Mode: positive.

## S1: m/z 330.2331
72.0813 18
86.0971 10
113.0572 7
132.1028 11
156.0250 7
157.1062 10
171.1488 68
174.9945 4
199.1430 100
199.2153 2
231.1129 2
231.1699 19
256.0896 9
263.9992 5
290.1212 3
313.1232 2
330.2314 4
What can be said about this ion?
By mass alone: 86.0971 C5H12N+, 72.0813 C4H10N+. Formula: undetermined. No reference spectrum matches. Retention 2.6 min.

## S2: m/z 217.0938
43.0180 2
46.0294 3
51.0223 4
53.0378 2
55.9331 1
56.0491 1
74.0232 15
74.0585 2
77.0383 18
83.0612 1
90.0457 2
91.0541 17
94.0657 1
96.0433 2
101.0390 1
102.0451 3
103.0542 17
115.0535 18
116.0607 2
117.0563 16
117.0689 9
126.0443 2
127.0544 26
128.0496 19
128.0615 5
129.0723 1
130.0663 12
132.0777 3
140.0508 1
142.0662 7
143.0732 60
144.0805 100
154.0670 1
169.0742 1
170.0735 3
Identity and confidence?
By mass alone: 103.0542 C8H7+, 91.0541 C7H7+, 77.0383 C6H5+. Formula: undetermined. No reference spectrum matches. Retention 2.5 min.

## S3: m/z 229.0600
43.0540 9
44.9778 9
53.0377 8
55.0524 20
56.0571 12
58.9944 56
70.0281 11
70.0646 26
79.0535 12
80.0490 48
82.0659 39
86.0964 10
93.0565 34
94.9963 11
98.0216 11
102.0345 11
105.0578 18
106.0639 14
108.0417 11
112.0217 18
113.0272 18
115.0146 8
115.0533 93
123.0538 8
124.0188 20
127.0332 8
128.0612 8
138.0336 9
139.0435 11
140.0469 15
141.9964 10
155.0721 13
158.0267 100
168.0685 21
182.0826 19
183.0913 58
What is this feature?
By mass alone: 82.0659 C5H8N+, 80.0490 C5H6N+, 79.0535 C6H7+. Formula: undetermined. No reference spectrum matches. Retention 2.6 min.

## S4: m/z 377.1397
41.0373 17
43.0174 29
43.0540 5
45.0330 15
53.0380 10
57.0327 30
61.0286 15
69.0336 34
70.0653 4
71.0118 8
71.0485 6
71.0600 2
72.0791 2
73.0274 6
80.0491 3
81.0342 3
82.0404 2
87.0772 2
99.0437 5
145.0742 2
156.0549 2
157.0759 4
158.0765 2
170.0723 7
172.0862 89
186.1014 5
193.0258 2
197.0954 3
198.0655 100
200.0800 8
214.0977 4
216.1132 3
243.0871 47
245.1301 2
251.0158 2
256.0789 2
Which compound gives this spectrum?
By mass alone: 172.0862 C10H10N3+, 57.0327 C3H5O+, 43.0174 C2H3O+. Formula: undetermined. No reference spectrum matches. Retention 2.6 min.

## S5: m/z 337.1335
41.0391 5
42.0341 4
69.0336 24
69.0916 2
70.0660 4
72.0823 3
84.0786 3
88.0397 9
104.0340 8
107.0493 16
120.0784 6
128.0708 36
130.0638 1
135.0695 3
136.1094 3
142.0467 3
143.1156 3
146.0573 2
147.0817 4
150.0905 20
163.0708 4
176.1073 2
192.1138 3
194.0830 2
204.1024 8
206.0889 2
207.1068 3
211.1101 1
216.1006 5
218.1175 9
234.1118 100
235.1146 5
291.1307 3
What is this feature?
By mass alone: 128.0708 C6H10NO2+, 107.0493 C7H7O+, 88.0397 C3H6NO2+. Formula: undetermined. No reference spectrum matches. Retention 2.7 min.

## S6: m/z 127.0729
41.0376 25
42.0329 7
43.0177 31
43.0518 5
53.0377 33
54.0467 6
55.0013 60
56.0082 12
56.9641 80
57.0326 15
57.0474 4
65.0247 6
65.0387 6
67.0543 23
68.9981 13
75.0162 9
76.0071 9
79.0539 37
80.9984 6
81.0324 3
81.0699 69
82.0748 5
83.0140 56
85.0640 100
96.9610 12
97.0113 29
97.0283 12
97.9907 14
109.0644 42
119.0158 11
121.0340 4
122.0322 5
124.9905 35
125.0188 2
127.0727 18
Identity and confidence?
Likely formula C7H10O2 ([M+H]+, ion C7H11O2+). Confidence 0.79. Retention 2.8 min.

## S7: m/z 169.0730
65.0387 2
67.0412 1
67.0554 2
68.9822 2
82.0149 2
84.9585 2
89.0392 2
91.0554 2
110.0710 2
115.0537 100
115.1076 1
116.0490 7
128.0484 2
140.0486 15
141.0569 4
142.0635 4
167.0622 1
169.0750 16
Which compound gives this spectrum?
By mass alone: 116.0490 C8H6N+, 115.0537 C9H7+. Formula: undetermined. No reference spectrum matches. Retention 2.8 min.

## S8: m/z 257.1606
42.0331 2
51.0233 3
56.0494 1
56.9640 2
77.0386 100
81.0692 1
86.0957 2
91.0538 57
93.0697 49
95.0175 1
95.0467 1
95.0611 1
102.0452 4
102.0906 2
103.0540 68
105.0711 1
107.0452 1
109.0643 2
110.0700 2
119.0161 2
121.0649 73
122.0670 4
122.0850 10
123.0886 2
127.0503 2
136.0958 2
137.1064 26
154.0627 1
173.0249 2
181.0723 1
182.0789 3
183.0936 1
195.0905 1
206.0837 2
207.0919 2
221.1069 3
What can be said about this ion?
By mass alone: 103.0540 C8H7+, 91.0538 C7H7+, 77.0386 C6H5+. Formula candidates: C11H21N4O3+ (score 0.25, explains 82%). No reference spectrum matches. Retention 2.8 min.

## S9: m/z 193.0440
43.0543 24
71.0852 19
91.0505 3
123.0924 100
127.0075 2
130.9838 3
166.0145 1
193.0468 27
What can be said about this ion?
Formula: undetermined. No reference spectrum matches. Retention 2.5 min.

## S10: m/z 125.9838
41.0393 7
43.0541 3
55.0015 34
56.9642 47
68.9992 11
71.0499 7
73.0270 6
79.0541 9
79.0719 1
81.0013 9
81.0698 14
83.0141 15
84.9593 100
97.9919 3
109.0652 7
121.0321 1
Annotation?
Reads as inorganic or metal-containing ion. This scan alone may not settle the call. Confidence 0.78. Retention 2.8 min.

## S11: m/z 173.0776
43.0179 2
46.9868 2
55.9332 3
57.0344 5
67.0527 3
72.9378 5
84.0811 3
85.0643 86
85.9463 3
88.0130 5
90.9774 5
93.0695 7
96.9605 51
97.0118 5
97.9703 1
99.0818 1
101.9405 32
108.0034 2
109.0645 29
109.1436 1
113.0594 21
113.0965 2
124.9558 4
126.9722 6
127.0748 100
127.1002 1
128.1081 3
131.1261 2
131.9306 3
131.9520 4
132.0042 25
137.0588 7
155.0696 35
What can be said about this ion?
Likely formula C8H12O4 ([M+H]+, ion C8H13O4+). Confidence 0.76. Retention 2.6 min.

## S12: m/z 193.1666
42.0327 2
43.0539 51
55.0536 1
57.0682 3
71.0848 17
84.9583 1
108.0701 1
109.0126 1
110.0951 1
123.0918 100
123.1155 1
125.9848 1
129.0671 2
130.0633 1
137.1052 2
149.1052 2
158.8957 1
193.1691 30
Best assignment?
Likely formula C12H20N2 ([M+H]+, ion C12H21N2+). Confidence 0.84. Retention 2.6 min.

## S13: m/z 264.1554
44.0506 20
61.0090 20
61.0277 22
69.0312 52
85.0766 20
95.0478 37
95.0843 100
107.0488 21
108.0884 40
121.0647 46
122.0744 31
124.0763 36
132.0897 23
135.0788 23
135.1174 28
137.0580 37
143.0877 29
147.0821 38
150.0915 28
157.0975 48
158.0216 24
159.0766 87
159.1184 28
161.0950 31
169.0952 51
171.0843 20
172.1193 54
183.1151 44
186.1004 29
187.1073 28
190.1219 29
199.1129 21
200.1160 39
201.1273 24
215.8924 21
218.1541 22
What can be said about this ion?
By mass alone: 135.1174 C10H15+, 85.0766 C4H9N2+, 61.0277 C2H5O2+. Formula: undetermined. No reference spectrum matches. Retention 2.7 min.

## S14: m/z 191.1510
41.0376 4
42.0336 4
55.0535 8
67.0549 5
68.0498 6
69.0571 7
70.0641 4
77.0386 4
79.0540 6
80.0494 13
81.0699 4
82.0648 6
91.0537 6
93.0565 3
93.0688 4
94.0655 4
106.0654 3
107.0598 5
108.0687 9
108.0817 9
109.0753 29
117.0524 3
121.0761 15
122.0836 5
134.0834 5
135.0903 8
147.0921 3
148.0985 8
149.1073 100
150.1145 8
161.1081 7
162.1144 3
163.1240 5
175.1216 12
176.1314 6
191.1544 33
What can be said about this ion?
Likely formula C12H18N2 ([M+H]+, ion C12H19N2+). Confidence 0.84. Retention 2.9 min.

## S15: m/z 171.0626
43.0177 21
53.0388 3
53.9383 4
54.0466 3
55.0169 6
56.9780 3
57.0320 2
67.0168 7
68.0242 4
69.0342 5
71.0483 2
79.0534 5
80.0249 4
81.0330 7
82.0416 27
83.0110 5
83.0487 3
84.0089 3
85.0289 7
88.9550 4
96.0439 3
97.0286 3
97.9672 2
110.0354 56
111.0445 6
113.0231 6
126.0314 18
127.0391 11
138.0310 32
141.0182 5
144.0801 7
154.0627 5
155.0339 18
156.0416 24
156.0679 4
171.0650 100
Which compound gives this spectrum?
Likely formula C8H10O4 ([M+H]+, ion C8H11O4+). Confidence 0.85. Retention 2.5 min.

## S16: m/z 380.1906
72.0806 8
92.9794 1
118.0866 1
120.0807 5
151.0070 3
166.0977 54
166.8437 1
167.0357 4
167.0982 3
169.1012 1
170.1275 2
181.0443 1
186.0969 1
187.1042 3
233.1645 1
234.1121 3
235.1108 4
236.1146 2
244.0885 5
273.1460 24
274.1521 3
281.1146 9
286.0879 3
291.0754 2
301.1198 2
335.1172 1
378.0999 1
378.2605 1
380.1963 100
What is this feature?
By mass alone: 120.0807 C8H10N+, 72.0806 C4H10N+. Formula: undetermined. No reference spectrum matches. Retention 2.6 min.

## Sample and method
Organism or sample type: Penicillium atrosanguineum
MS platform: 6545 Q-TOF LC/MS
Preparation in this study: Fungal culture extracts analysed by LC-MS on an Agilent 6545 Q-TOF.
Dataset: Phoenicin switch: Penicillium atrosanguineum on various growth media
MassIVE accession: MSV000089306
